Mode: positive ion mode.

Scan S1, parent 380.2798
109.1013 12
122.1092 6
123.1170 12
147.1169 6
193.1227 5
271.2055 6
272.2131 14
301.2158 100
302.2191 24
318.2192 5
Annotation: Ion C22H38NO4+, likely [M+NH4]+ of C22H34O4; structure open. Class: Prenol lipids. Confidence 0.83. Retention 312 s.
Peaks: m/z 301.2158 C20H29O2+ (C2H9NO2 lost); m/z 272.2131 C19H28O+•; m/z 271.2055 C19H27O+ (C3H11NO3 lost); m/z 193.1227 C12H17O2+ (C10H21NO2 lost); m/z 147.1169 C11H15+; m/z 123.1170 C9H15+; m/z 109.1013 C8H13+

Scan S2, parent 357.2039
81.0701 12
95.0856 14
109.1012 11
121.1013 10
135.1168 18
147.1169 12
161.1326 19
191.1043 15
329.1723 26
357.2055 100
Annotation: Tentative composition C20H30NaO4+. A better scan would help confirm this. Confidence 0.68. Retention 313 s.
Peaks: m/z 357.2055 precursor; m/z 329.1723 C18H26NaO4+ (C2H4 lost); m/z 191.1043 C10H16NaO2+ (C10H14O2 lost); m/z 161.1326 C12H17+ (C8H13NaO4 lost); m/z 147.1169 C11H15+; m/z 135.1168 C10H15+; m/z 121.1013 C9H13+; m/z 109.1012 C8H13+; m/z 95.0856 C7H11+; m/z 81.0701 C6H9+

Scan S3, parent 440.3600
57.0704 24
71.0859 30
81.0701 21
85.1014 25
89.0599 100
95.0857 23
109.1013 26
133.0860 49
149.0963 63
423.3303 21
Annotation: Ion C22H50NO7+, likely [M+NH4]+ of C22H46O7; structure open. Class: Organooxygen compounds. A better scan would help confirm this. Confidence 0.92. Retention 313 s.
Ranked candidates for C22H46O7 [M+NH4]+: CCCCCCCCCCOCCOCCOCCOCCOCCOCCO: 41%; CC(C)CCCCCCCOCCOCCOCCOCCOCCOCCO: 5%; none of these: 54%
Peaks: m/z 423.3303 C22H47O7+ (NH3 lost); m/z 149.0963 C10H13O+; m/z 133.0860 C6H13O3+; m/z 109.1013 C8H13+; m/z 95.0857 C7H11+; m/z 89.0599 C4H9O2+; m/z 85.1014 C6H13+; m/z 81.0701 C6H9+; m/z 71.0859 C5H11+; m/z 57.0704 C4H9+

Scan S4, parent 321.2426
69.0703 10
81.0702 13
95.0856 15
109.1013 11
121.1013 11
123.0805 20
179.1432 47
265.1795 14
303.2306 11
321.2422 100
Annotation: A weak lead: FA 20:4;O, C20H32O3, [M+H]+. Confidence 0.51. Retention 314 s.
Peaks: m/z 321.2422 precursor; m/z 303.2306 C20H31O2+ (H2O lost); m/z 265.1795 C16H25O3+ (C4H8 lost); m/z 179.1432 C12H19O+ (C8H14O2 lost); m/z 123.0805 C8H11O+ (C12H22O2 lost); m/z 121.1013 C9H13+; m/z 109.1013 C8H13+; m/z 95.0856 C7H11+; m/z 81.0702 C6H9+; m/z 69.0703 C5H9+

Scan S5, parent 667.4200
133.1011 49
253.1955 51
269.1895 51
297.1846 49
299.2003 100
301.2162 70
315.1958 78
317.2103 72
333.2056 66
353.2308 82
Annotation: Fragments with one fitting formula: 133.1011 C10H13+. Tentative formulas, best first: C40H59O8+ (score 0.15, explains 100%). Retention 314 s.

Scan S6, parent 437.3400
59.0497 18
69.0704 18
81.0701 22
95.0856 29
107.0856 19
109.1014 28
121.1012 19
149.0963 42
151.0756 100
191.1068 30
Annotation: Tentative composition C30H45O2+. A better scan would help confirm this. Confidence 0.90. Retention 314 s.
Peaks: m/z 191.1068 C12H15O2+; m/z 151.0756 C9H11O2+; m/z 149.0963 C10H13O+; m/z 121.1012 C9H13+; m/z 109.1014 C8H13+; m/z 107.0856 C8H11+; m/z 95.0856 C7H11+; m/z 81.0701 C6H9+; m/z 69.0704 C5H9+; m/z 59.0497 C3H7O+

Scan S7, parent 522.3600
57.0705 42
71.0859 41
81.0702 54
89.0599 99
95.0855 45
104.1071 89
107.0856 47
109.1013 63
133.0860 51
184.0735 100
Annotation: Fragments with one fitting formula: 109.1013 C8H13+, 107.0856 C8H11+, 104.1071 C5H14NO+, 95.0855 C7H11+, 89.0599 C4H9O2+, 81.0702 C6H9+, 71.0859 C5H11+, 57.0705 C4H9+. Retention 314 s.

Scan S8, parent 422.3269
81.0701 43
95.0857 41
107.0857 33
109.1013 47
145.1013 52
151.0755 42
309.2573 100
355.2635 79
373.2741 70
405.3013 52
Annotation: Likely methyl (3alpha)-3-hydroxy-12-oxocholan-24-oate, COC(=O)CCC(C)C1CCC2C3CCC4CC(O)CCC4(C)C3CC(=O)C12C or a close isomer (C25H40O4, [M+NH4]+). Class: Steroids and steroid derivatives. Confidence 0.88. Retention 315 s.
Ranked candidates for C25H40O4 [M+NH4]+: methyl (3alpha)-3-hydroxy-12-oxocholan-24-oate, COC(=O)CCC(C)C1CCC2C3CCC4CC(O)CCC4(C)C3CC(=O)C12C: 35%; COC1CCC2(C)C(CCC3C2CC(=O)C2(C)C(C(C)CCC(=O)O)CCC32)C1: 9%; COC(=O)CCC(C)C1CCC2C3CCC4CCCCC4(C)C3C(O)C(=O)C12C: 3%; none of these: 53%
Peaks: m/z 405.3013 C25H41O4+ (NH3 lost); m/z 373.2741 C24H37O3+ (CH7NO lost); m/z 355.2635 C24H35O2+ (CH9NO2 lost); m/z 309.2573 C23H33+ (C2H11NO4 lost); m/z 151.0755 C9H11O2+; m/z 145.1013 C11H13+; m/z 109.1013 C8H13+; m/z 107.0857 C8H11+; m/z 95.0857 C7H11+; m/z 81.0701 C6H9+

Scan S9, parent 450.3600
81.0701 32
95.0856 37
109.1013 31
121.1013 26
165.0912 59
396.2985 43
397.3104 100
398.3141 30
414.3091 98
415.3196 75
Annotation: Ion C27H48NO4+, likely [M+NH4]+ of C27H44O4; structure open. Class: Steroids and steroid derivatives. Confidence 0.84. Retention 315 s.
Ranked candidates for C27H44O4 [M+NH4]+: 3beta,7alpha-Dihydroxy-5-cholestenoate, CC(CCCC(C)C1CCC2C3C(O)C=C4CC(O)CCC4(C)C3CCC12C)C(=O)O: 17%; CC(CCCC(C)C1CCC2C3=CCC4CC(O)CCC4(C)C3CC(O)C21C)C(=O)O (in silico): 3%; none of these: 80%
Peaks: m/z 415.3196 C27H43O3+ (H2O + NH3 lost); m/z 397.3104 C27H41O2+ (2 H2O + NH3 lost); m/z 165.0912 C10H13O2+; m/z 121.1013 C9H13+; m/z 109.1013 C8H13+; m/z 95.0856 C7H11+; m/z 81.0701 C6H9+

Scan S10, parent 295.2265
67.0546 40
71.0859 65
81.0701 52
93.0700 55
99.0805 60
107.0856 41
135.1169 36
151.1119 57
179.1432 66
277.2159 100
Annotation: Ion C18H31O3+, likely [M+H]+ of C18H30O3; structure open. Class: Fatty Acyls. Confidence 0.99. Retention 316 s.
Peaks: m/z 277.2159 C18H29O2+ (H2O lost); m/z 179.1432 C12H19O+ (C6H12O2 lost); m/z 151.1119 C10H15O+ (C8H16O2 lost); m/z 135.1169 C10H15+ (C8H16O3 lost); m/z 107.0856 C8H11+ (C10H20O3 lost); m/z 99.0805 C6H11O+ (C12H20O2 lost); m/z 93.0700 C7H9+; m/z 81.0701 C6H9+; m/z 71.0859 C5H11+; m/z 67.0546 C5H7+

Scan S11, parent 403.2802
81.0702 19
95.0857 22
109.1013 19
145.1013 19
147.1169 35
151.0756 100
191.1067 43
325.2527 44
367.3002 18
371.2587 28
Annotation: Fragments with one fitting formula: 147.1169 C11H15+, 145.1013 C11H13+, 109.1013 C8H13+, 95.0857 C7H11+, 81.0702 C6H9+. Retention 316 s.

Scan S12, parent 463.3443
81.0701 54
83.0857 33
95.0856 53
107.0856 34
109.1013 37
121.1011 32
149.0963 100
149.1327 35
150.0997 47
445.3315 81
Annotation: Tentative composition C28H47O5+. Confidence 0.78. Retention 317 s.
Peaks: m/z 445.3315 C28H45O4+ (H2O lost); m/z 149.1327 C11H17+; m/z 149.0963 C10H13O+; m/z 121.1011 C9H13+; m/z 109.1013 C8H13+; m/z 107.0856 C8H11+; m/z 95.0856 C7H11+; m/z 83.0857 C6H11+; m/z 81.0701 C6H9+

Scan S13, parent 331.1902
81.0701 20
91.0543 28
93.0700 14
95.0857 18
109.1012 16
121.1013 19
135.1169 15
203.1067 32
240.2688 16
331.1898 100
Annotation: Ion C20H27O4+, likely [M+H]+ of C20H26O4; structure open. Confidence 0.83. Retention 317 s.
Peaks: m/z 331.1898 precursor; m/z 203.1067 C13H15O2+ (C7H12O2 lost); m/z 135.1169 C10H15+ (C10H12O4 lost); m/z 121.1013 C9H13+; m/z 109.1012 C8H13+; m/z 95.0857 C7H11+; m/z 93.0700 C7H9+; m/z 91.0543 C7H7+; m/z 81.0701 C6H9+

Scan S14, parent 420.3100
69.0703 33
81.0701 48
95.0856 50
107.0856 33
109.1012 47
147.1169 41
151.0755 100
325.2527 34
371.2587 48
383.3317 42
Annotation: Ion C25H42NO4+, likely [M+NH4]+ of C25H38O4; structure open. Class: Steroids and steroid derivatives. Confidence 0.86. Retention 318 s.
Peaks: m/z 371.2587 C24H35O3+ (CH7NO lost); m/z 325.2527 C23H33O+ (C2H9NO3 lost); m/z 151.0755 C9H11O2+; m/z 147.1169 C11H15+; m/z 109.1012 C8H13+; m/z 107.0856 C8H11+; m/z 95.0856 C7H11+; m/z 81.0701 C6H9+; m/z 69.0703 C5H9+

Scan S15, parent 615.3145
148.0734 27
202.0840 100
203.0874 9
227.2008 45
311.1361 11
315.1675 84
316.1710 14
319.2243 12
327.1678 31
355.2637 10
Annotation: Ion C33H44N4NaO6+, likely [M+Na]+ of C33H44N4O6; structure open. Confidence 0.73. Retention 320 s.
Ranked candidates for C33H44N4O6 [M+Na]+: Urobilinogen, CCC1=C(C)C(Cc2[nH]c(Cc3[nH]c(CC4NC(=O)C(C)=C4CC)c(C)c3CCC(=O)O)c(CCC(=O)O)c2C)NC1=O: 30%; none of these: 70%
Peaks: m/z 355.2637 C24H35O2+; m/z 227.2008 C14H27O2+; m/z 202.0840 C10H13NNaO2+; m/z 148.0734 C7H11NNaO+

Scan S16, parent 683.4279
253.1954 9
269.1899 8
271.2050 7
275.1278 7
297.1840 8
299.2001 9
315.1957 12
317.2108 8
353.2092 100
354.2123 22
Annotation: Tentative formulas, best first: C37H64O9P+ (score 0.21, explains 100%). Retention 320 s.

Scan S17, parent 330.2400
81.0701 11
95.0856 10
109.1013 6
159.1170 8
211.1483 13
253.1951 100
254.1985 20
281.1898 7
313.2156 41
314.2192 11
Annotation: Fragments with one fitting formula: 109.1013 C8H13+, 95.0856 C7H11+, 81.0701 C6H9+. Retention 320 s.

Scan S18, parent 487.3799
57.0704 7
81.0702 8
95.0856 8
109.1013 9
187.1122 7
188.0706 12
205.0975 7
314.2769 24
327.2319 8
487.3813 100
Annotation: Tentative composition C31H51O4+. A better scan would help confirm this. Confidence 0.76. Retention 321 s.
Peaks: m/z 487.3813 precursor; m/z 327.2319 C22H31O2+ (C9H20O2 lost); m/z 187.1122 C13H15O+; m/z 109.1013 C8H13+; m/z 95.0856 C7H11+; m/z 81.0702 C6H9+; m/z 57.0704 C4H9+

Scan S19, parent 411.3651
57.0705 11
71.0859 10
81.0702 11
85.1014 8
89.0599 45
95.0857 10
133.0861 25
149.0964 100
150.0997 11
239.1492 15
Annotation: Fragments with one fitting formula: 95.0857 C7H11+, 89.0599 C4H9O2+, 85.1014 C6H13+, 81.0702 C6H9+, 71.0859 C5H11+, 57.0705 C4H9+. Retention 322 s.

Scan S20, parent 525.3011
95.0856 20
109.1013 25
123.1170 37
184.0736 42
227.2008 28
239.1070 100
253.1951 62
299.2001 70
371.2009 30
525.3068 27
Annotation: Fragments with one fitting formula: 123.1170 C9H15+, 109.1013 C8H13+, 95.0856 C7H11+. Tentative formulas, best first: C23H45N2O11+ (score 0.24, explains 100%); C27H45N2O6S+ (score 0.14, explains 100%). Retention 322 s.

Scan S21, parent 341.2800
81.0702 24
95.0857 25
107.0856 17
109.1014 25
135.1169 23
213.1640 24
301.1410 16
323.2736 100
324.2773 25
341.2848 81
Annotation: Fragments with one fitting formula: 135.1169 C10H15+, 109.1014 C8H13+, 107.0856 C8H11+, 95.0857 C7H11+, 81.0702 C6H9+. Retention 322 s.

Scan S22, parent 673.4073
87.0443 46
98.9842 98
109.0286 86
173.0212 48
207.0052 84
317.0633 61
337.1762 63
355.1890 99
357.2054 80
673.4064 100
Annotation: Ion C40H58NaO7+, likely [M+Na]+ of C40H58O7; structure open. This ion alone may not settle the call. Confidence 0.73. Retention 322 s.
Peaks: m/z 673.4064 precursor; m/z 337.1762 C20H26NaO3+; m/z 317.0633 C14H14NaO7+; m/z 173.0212 C8H6NaO3+; m/z 109.0286 C6H5O2+; m/z 87.0443 C4H7O2+

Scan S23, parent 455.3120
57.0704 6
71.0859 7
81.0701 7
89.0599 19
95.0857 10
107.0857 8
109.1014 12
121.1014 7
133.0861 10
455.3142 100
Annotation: Tentative composition C27H44NaO4+. This ion alone may not settle the call. Confidence 0.79. Retention 323 s.
Peaks: m/z 455.3142 precursor; m/z 121.1014 C9H13+; m/z 109.1014 C8H13+; m/z 107.0857 C8H11+; m/z 95.0857 C7H11+; m/z 81.0701 C6H9+; m/z 71.0859 C5H11+; m/z 57.0704 C4H9+

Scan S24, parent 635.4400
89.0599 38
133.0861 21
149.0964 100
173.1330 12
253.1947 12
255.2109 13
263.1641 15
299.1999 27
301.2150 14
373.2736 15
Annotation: Fragments with one fitting formula: 173.1330 C13H17+, 89.0599 C4H9O2+. Retention 323 s.

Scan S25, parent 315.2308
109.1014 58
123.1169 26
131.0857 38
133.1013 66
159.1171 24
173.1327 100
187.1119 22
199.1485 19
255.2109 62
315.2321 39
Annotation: [M+H]+ of C21H30O2; a weak lead is Methyl dehydroabietate, COC(=O)C1(C)CCCC2(C)c3ccc(C(C)C)cc3CCC12 or something close to it. Class: Prenol lipids. Confidence 0.50. Retention 323 s.
Ranked candidates for C21H30O2 [M+H]+: Methyl dehydroabietate, COC(=O)C1(C)CCCC2(C)c3ccc(C(C)C)cc3CCC12: 41%; Cc1cc2c(cc1C(C)C)CCC1C(C)(C(=O)O)CCCC21C: 3%; none of these: 56%
Peaks: m/z 315.2321 precursor; m/z 255.2109 C19H27+ (C2H4O2 lost); m/z 199.1485 C15H19+ (C6H12O2 lost); m/z 187.1119 C13H15O+ (C8H16O lost); m/z 173.1327 C13H17+ (C8H14O2 lost); m/z 159.1171 C12H15+ (C9H16O2 lost); m/z 133.1013 C10H13+ (C11H18O2 lost); m/z 131.0857 C10H11+ (C11H20O2 lost); m/z 123.1169 C9H15+ (C12H16O2 lost); m/z 109.1014 C8H13+

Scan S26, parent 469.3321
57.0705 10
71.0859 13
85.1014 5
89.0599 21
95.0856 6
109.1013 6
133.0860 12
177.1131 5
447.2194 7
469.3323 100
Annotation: Ion C28H46NaO4+, likely [M+Na]+ of C28H46O4; structure open. Confidence 0.75. Retention 324 s.
Peaks: m/z 469.3323 precursor; m/z 109.1013 C8H13+; m/z 95.0856 C7H11+; m/z 85.1014 C6H13+; m/z 71.0859 C5H11+; m/z 57.0705 C4H9+

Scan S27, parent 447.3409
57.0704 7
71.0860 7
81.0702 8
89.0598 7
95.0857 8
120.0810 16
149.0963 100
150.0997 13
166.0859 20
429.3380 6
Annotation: Fragments with one fitting formula: 120.0810 C8H10N+, 95.0857 C7H11+, 89.0598 C4H9O2+, 81.0702 C6H9+, 71.0860 C5H11+, 57.0704 C4H9+. Tentative formulas, best first: C23H47N2O6+ (score 0.14, explains 92%). Retention 324 s.

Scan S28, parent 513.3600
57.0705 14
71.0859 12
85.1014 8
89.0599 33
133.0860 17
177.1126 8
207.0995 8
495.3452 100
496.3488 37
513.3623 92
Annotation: Fragments with one fitting formula: 89.0599 C4H9O2+, 85.1014 C6H13+, 71.0859 C5H11+, 57.0705 C4H9+. Retention 324 s.

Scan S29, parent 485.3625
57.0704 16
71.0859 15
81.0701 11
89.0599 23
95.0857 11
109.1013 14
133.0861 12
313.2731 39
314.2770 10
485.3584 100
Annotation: Fragments with one fitting formula: 109.1013 C8H13+, 95.0857 C7H11+, 89.0599 C4H9O2+, 81.0701 C6H9+, 71.0859 C5H11+, 57.0704 C4H9+. Retention 324 s.

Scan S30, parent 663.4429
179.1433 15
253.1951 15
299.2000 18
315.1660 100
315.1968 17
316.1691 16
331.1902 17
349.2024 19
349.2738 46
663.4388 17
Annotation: No annotation. Retention 325 s.

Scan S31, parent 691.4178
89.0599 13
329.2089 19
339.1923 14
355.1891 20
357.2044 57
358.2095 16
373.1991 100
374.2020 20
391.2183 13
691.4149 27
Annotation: Tentative composition C40H60NaO8+. Confidence 0.77. Retention 325 s.
Peaks: m/z 691.4149 precursor; m/z 339.1923 C20H28NaO3+; m/z 329.2089 C19H30NaO3+

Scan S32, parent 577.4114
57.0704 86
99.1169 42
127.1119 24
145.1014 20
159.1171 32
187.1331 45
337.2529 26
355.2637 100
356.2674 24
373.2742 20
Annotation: Tentative composition C34H57O7+. Confidence 0.56. Retention 326 s.
Peaks: m/z 373.2742 C24H37O3+; m/z 355.2637 C24H35O2+; m/z 187.1331 C10H19O3+; m/z 159.1171 C12H15+; m/z 145.1014 C11H13+; m/z 127.1119 C8H15O+; m/z 99.1169 C7H15+; m/z 57.0704 C4H9+

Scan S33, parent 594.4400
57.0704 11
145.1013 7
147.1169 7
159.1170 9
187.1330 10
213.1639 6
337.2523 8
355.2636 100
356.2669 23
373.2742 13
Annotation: Ion C34H60NO7+, likely [M+NH4]+ of C34H56O7; structure open. Much of the strong signal is not assigned to this ion. Retention 326 s.

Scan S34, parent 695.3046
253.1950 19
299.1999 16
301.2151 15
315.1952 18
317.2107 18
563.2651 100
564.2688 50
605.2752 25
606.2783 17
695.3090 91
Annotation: Tentative composition C39H43N4O8+. Confidence 0.53. Retention 326 s.
Peaks: m/z 695.3090 precursor; m/z 606.2783 C33H40N3O8+ (C6H3N lost); m/z 605.2752 C36H37N4O5+ (C3H6O3 lost); m/z 563.2651 C34H35N4O4+ (C5H8O4 lost); m/z 317.2107 C20H29O3+; m/z 315.1952 C20H27O3+; m/z 299.1999 C20H27O2+; m/z 253.1950 C19H25+

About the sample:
Source: Rattus norvegicus
Mass spectrometer: Q Exactive
Material: feces
Project: ONR RatStudy
Tags: Sleep Deprivation
Repository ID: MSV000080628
